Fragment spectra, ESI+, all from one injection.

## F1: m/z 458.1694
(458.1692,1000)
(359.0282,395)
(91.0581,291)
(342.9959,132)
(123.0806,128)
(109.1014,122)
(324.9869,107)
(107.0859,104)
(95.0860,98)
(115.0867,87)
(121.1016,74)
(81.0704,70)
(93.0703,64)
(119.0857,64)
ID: By mass alone: 123.0806 C8H11O+, 115.0867 C5H11N2O+, 109.1014 C8H13+, 107.0859 C8H11+, 95.0860 C7H11+. Retention time: 574 s.

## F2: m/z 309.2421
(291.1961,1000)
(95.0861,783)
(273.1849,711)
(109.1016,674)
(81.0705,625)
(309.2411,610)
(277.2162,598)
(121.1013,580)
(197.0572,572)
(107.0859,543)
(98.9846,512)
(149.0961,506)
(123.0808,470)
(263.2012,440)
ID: Precursor loses CH4O to 277.2162, C2H6O to 263.2012. By mass alone: 121.1013 C9H13+, 109.1016 C8H13+, 107.0859 C8H11+, 95.0861 C7H11+, 81.0705 C6H9+. Retention time: 575 s.

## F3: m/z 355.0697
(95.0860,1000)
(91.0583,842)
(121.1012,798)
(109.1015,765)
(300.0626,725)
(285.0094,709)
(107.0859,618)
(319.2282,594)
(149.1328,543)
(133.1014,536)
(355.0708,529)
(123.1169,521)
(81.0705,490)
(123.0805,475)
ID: By mass alone: 149.1328 C11H17+, 121.1012 C9H13+, 109.1015 C8H13+, 107.0859 C8H11+, 95.0860 C7H11+. Retention time: 575 s.

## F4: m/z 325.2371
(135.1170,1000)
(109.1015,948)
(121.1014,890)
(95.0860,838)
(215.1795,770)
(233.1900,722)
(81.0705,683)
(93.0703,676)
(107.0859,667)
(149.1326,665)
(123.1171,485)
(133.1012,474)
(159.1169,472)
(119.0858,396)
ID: Probably MG 16:3, C19H32O4, as [M+H]+. (p = 0.86). Retention time: 578 s.

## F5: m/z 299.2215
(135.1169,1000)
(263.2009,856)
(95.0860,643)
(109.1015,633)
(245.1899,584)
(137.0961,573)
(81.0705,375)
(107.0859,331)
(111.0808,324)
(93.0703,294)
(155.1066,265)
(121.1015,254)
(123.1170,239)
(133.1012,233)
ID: Precursor loses 2 H2O to 263.2009, 3 H2O to 245.1899. Composition C17H31O4+; not identified further. (p = 1.00). Retention time: 579 s.

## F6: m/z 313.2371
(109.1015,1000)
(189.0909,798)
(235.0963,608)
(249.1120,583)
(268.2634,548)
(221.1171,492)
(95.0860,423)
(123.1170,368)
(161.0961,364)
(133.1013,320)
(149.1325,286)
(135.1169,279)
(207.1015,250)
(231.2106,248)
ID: Likely formula C18H32O4 ([M+H]+, ion C18H33O4+). (p = 0.78). Retention time: 581 s.

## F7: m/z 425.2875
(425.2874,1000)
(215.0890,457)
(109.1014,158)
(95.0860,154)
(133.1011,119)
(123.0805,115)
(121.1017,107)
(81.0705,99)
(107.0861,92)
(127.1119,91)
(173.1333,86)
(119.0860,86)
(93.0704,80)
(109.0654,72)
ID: Likely formula C22H42O6 ([M+Na]+, ion C22H42NaO6+). This ion alone may not settle the call. (p = 0.82). Retention time: 583 s.

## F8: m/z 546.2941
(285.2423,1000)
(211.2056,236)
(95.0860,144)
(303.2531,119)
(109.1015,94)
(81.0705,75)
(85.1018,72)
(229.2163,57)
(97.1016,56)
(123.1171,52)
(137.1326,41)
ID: A weak lead: SQMG 14:0, C23H44O11S, [M+NH4]+. (p = 0.67). Retention time: 584 s.

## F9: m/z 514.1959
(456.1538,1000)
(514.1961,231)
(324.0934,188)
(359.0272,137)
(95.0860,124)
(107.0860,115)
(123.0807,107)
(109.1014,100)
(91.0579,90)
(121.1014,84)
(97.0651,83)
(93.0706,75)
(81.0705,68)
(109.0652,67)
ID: By mass alone: 123.0807 C8H11O+, 121.1014 C9H13+, 109.1014 C8H13+, 107.0860 C8H11+, 95.0860 C7H11+. Retention time: 585 s.

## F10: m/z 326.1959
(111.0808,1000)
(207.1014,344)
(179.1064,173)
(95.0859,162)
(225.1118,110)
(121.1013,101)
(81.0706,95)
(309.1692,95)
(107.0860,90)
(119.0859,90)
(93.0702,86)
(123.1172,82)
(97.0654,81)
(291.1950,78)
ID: Likely formula C17H24O5 ([M+NH4]+, ion C17H28NO5+). (p = 0.78). Retention time: 585 s.

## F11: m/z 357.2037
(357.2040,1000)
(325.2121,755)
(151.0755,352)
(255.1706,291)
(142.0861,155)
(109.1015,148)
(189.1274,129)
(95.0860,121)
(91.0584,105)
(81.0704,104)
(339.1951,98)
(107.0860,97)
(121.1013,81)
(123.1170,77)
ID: Precursor loses H2O to 339.1951. Composition C20H30NaO4+; not identified further. This ion alone may not settle the call. Retention time: 586 s.

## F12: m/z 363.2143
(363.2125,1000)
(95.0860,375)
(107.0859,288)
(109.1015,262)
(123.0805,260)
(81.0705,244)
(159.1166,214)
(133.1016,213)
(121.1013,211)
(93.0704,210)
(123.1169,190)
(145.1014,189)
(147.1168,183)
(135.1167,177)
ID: By mass alone: 123.0805 C8H11O+, 109.1015 C8H13+, 107.0859 C8H11+, 95.0860 C7H11+, 81.0705 C6H9+. Candidate ion formulas, none certain: C19H32NaO5+ 0.26. Retention time: 588 s.

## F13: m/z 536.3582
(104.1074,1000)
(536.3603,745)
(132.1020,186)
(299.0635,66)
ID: [M+H]+ of C30H49NO7; probably LDGCC 20:5, CCC=CCC=CCC=CCC=CCC=CCCCC(=O)OCC(O)COC(OCC[N+](C)(C)C)C(=O)[O-] or a near isomer. (p = 0.77). Retention time: 592 s.
Ranked candidates for C30H49NO7 [M+H]+: 0.23 LDGCC 20:5, CCC=CCC=CCC=CCC=CCC=CCCCC(=O)OCC(O)COC(OCC[N+](C)(C)C)C(=O)[O-]; 0.77 not listed

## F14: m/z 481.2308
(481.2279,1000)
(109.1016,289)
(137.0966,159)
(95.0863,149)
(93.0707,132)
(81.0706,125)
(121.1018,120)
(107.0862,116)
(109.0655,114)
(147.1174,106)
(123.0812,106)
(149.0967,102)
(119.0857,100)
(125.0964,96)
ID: By mass alone: 137.0966 C9H13O+, 121.1018 C9H13+, 109.1016 C8H13+, 109.0655 C7H9O+, 107.0862 C8H11+. Retention time: 595 s.

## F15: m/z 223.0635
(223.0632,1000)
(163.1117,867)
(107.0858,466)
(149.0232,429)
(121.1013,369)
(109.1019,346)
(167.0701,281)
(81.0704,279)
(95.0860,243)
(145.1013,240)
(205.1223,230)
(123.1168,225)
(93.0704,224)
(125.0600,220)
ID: By mass alone: 107.0858 C8H11+, 95.0860 C7H11+, 93.0704 C7H9+, 81.0704 C6H9+. Retention time: 596 s.

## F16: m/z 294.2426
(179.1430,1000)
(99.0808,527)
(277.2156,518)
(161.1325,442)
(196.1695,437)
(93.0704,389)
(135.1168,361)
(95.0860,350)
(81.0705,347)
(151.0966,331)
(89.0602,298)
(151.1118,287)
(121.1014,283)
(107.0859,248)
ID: Precursor loses NH3 to 277.2156. A weak lead: FA 18:3;O amide, C18H31NO2, [M+H]+. (p = 0.50). Retention time: 598 s.

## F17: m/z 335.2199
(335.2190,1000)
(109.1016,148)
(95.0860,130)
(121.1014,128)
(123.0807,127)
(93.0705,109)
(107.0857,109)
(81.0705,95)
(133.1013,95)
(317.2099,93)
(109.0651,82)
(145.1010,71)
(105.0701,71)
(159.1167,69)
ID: Precursor loses H2O to 317.2099. By mass alone: 123.0807 C8H11O+, 121.1014 C9H13+, 109.1016 C8H13+, 95.0860 C7H11+, 93.0705 C7H9+. Candidate ion formulas, none certain: C18H32NaO4+ 0.12. Retention time: 604 s.

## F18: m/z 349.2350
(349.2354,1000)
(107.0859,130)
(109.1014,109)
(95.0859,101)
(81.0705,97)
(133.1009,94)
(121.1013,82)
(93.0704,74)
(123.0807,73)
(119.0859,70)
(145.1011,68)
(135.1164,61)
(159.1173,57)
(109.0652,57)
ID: Likely formula C19H34O4 ([M+Na]+, ion C19H34NaO4+). This ion alone may not settle the call. (p = 0.76). Retention time: 608 s.

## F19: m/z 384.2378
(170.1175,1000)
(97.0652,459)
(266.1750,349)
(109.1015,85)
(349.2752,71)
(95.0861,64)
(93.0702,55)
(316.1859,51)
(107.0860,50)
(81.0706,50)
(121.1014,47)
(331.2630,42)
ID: Tentative composition C20H34NO6+. (p = 0.83). Retention time: 609 s.

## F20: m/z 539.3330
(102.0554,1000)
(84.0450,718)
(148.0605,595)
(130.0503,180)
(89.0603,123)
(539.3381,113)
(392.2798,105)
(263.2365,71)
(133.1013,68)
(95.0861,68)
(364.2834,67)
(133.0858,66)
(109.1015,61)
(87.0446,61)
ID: Likely formula C28H46N2O8 ([M+H]+, ion C28H47N2O8+). (p = 0.79). Retention time: 611 s.

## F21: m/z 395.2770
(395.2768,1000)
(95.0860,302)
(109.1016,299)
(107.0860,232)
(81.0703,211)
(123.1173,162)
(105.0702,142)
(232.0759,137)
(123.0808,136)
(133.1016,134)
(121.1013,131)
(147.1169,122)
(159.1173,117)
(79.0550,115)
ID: Tentative composition C21H40NaO5+. This ion alone may not settle the call. (p = 0.57). Retention time: 612 s.

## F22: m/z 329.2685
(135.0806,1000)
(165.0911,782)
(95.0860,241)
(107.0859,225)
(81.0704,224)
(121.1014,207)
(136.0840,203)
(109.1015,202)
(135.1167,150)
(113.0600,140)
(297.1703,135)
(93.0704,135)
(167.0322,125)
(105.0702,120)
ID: Tentative composition C19H37O4+. (p = 0.89). Retention time: 613 s.

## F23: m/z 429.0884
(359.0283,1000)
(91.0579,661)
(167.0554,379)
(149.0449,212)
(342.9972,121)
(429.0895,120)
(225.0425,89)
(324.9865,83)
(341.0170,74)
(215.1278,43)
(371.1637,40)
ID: Reads as siloxane background ion. (p = 0.95). Retention time: 616 s.

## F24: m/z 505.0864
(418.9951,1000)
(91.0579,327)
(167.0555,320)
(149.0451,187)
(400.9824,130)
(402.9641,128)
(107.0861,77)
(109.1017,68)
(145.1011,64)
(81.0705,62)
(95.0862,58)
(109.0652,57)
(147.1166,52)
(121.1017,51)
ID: By mass alone: 149.0451 C5H9O5+, 145.1011 C11H13+, 109.1017 C8H13+, 107.0861 C8H11+, 81.0705 C6H9+. Retention time: 616 s.

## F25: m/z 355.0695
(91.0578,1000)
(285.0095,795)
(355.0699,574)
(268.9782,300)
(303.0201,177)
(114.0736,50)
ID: Reads as siloxane background ion. (p = 0.95). Retention time: 628 s.

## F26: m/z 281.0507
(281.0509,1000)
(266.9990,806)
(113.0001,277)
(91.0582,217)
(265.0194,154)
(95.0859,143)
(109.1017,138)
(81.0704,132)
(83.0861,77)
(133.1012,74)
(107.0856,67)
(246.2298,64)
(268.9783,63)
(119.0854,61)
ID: No confident match or formula. Retention time: 628 s.

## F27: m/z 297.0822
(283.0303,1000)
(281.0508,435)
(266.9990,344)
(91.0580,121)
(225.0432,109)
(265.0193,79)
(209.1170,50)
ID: Likely iron adduct ion: FeC10H25O4S+. (p = 0.68). Retention time: 629 s.

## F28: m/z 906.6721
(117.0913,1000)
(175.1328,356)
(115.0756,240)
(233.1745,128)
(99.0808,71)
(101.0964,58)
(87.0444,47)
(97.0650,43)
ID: Likely CC(O)COC(C)COC(C)COC(C)COC(C)COC(C)COC(C)COC(C)COC(C)COC(C)COC(C)COC(C)COC(C)COC(C)COC(C)CO (C45H92O16, [M+NH4]+). Class: Organooxygen compounds. (p = 0.77). Retention time: 629 s.
Ranked candidates for C45H92O16 [M+NH4]+: 0.77 CC(O)COC(C)COC(C)COC(C)COC(C)COC(C)COC(C)COC(C)COC(C)COC(C)COC(C)COC(C)COC(C)COC(C)COC(C)CO; 0.23 not listed

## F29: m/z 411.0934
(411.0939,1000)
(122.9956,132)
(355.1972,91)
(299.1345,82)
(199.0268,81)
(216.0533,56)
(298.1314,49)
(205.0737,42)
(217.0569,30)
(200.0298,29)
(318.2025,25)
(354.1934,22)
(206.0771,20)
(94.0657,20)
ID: By mass alone: 94.0657 C6H8N+. Retention time: 630 s.

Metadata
Source given for the study: environmental samples
Mass spectrometer: Q Exactive
Method: C18 reverse phase, Q Exactive
Material: seawater dissolved organic matter
Extract: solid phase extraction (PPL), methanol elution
Depth (m): 15
Setting: nearshore
Title: DOM samples from Aruba 2019
Tags: dissolved organic matter
